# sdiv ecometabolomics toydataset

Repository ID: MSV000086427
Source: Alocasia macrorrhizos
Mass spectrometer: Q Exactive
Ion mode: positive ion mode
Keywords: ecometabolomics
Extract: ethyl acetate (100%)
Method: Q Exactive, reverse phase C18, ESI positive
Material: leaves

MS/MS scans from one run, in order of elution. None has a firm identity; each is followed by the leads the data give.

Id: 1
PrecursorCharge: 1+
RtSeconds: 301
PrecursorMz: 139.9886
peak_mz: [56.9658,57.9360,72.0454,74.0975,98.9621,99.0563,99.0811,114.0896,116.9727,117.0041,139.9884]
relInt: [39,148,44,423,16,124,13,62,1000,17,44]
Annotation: Reads as inorganic or metal-containing ion. This scan alone may not settle the call.

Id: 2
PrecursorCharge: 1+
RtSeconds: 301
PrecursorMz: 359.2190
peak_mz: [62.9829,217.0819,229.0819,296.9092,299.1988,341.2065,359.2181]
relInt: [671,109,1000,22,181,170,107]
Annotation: Ion formula probably C20H32NaO4+. This ion alone may not settle the call.

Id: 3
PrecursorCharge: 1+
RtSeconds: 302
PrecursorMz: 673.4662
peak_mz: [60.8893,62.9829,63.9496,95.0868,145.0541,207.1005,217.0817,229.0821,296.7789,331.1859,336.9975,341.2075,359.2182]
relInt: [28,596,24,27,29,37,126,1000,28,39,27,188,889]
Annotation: Ion formula probably C40H65O8+. This ion alone may not settle the call. Some main peaks are unassigned, so the spectrum may be mixed.
